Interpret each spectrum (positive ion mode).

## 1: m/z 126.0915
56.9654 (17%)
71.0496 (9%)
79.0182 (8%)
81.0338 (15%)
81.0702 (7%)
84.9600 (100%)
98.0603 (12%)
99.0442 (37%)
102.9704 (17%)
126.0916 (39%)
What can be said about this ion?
Ion formula C7H12NO+; adduct and structure open. This scan alone may not settle the call. Much of the strong signal is not assigned to this ion. Retention time: 0.9 min.

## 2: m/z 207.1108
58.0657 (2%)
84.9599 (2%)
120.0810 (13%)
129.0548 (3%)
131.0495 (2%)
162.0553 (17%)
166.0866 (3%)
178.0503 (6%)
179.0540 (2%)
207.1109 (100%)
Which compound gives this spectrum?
Fragments with one fitting formula: 58.0657 C3H8N+. No confident formula. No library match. Retention time: 0.8 min.

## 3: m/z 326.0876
132.0446 (100%) C8H6NO+
133.0481 (4%)
150.0553 (12%) C8H8NO2+
194.1040 (15%)
Identity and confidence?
Best ion formula, uncertain: C14H16NO8+. Retention time: 0.9 min.

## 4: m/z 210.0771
56.9654 (44%)
94.0653 (43%) C6H8N+
107.0493 (42%) C7H7O+
122.0603 (53%) C7H8NO+ loss of C3H4O3
150.0552 (47%) C8H8NO2+ loss of C2H4O2
164.0711 (45%) C9H10NO2+ loss of CH2O2
166.0866 (47%) C9H12NO2+ loss of CO2
182.0815 (100%) C9H12NO3+ loss of CO
192.1018 (58%)
210.0776 (94%) precursor
Annotation?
Best ion formula, uncertain: C10H12NO4+. This scan alone may not settle the call. Retention time: 0.9 min.

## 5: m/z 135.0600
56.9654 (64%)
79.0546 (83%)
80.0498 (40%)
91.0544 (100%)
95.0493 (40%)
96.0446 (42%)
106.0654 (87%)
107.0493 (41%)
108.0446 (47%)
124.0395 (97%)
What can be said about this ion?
No confident formula. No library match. Retention time: 0.8 min.

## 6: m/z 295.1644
85.0287 (11%) C4H5O2+
100.0759 (100%) C5H10NO+
120.0810 (19%) C8H10N+
150.0778 (13%)
166.0867 (10%) C9H12NO2+
169.1339 (59%) C9H17N2O+
185.0125 (13%)
248.9743 (18%)
266.9847 (15%)
295.1647 (28%) precursor
What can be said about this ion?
Best ion formula, uncertain: C15H23N2O4+. This scan alone may not settle the call. Retention time: 0.8 min.

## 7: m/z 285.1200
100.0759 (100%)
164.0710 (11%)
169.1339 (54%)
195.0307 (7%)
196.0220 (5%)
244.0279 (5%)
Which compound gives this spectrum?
Fragments with one fitting formula: 100.0759 C5H10NO+. Tentative formulas, best first: C11H17N4O5+ (73% of fragment height). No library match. Retention time: 0.8 min.

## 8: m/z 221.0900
91.0544 (19%) C7H7+
93.0701 (9%) C7H9+
130.0654 (18%) C9H8N+ loss of C2H5NO3
132.0445 (9%) C8H6NO+ loss of C3H7NO2
139.0756 (10%) C8H11O2+ loss of C3H2N2O
158.0604 (35%) C10H8NO+ loss of CH5NO2
174.0916 (12%)
175.0868 (100%) C10H11N2O+ loss of CH2O2
204.0660 (14%) C11H10NO3+ loss of NH3
221.0923 (27%) precursor
Best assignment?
Ion C11H13N2O3+, likely [M+H]+ of C11H12N2O3; structure open. Retention time: 0.9 min.

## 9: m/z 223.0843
81.0702 (18%) C6H9+
95.0857 (17%) C7H11+
98.9756 (15%)
116.9861 (16%) C4H2KN2+
120.0810 (100%) C8H10N+
123.0806 (24%) C8H11O+
132.0446 (64%)
178.1228 (16%)
190.9866 (17%)
223.0846 (19%) precursor
What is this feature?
Best ion formula, uncertain: C9H16KN2O2+. Another ion of the same compound would help confirm this. Retention time: 0.8 min.

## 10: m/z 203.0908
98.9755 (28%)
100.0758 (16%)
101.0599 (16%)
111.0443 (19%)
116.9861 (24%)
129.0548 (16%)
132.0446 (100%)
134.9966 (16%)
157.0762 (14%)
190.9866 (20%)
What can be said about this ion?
Best ion formula, uncertain: C9H15O5+. This scan alone may not settle the call. Much of the strong signal is not assigned to this ion. Retention time: 0.8 min.

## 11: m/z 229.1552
70.0655 (23%) C4H8N+
84.0446 (26%) C4H6NO+
84.0811 (23%) C5H10N+
86.0967 (29%) C5H12N+
116.0708 (33%) C5H10NO2+
126.0915 (31%) C7H12NO+
130.0501 (32%) C5H8NO3+ loss of C6H13N
183.1132 (42%) C9H15N2O2+ loss of C2H6O
185.1288 (34%) C9H17N2O2+ loss of C2H4O
229.1551 (100%) precursor
Best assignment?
Ion C11H21N2O3+, likely [M+H]+ of C11H20N2O3; structure open. This scan alone may not settle the call. Retention time: 0.8 min.
Possible structures for C11H20N2O3 [M+H]+ (probability): 0.08 Leucylproline, CC(C)CC(N)C(=O)N1CCCC1C(=O)O; 0.03 H-Ile-Pro-OH, CCC(C)C(N)C(=O)N1CCCC1C(=O)O; 0.89 something else

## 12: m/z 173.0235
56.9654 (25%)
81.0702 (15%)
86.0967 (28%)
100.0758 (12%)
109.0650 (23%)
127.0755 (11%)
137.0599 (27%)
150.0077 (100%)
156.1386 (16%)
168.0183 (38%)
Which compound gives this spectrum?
No confident formula. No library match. Retention time: 0.8 min.

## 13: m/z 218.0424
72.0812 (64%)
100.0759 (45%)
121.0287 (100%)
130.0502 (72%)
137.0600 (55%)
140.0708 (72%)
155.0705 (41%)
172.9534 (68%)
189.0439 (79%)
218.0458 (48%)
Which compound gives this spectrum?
Ion formula C9H9NNaO4+; adduct and structure open. Another ion of the same compound would help confirm this. Much of the strong signal is not assigned to this ion. Retention time: 0.8 min.

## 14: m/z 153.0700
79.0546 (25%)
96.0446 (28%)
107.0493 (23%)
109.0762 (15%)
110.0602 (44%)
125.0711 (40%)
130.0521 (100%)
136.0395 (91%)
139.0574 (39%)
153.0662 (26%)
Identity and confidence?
No confident formula. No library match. Retention time: 0.8 min.

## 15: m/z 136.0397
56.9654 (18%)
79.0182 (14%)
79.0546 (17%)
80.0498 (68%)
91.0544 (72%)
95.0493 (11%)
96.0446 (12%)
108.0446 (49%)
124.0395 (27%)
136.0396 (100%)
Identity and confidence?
Ion formula C7H6NO2+; adduct and structure open. Retention time: 0.9 min.

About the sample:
Organism or sample type: Homo sapiens
Acquired on: Q Exactive
Clinical group: healthy
Method: C18 positive ESI, Q Exactive
Extract: methanol
Material: urine
Data set: Amerindians UrbanizationGradient
Tags: feces, urine, skin, urban
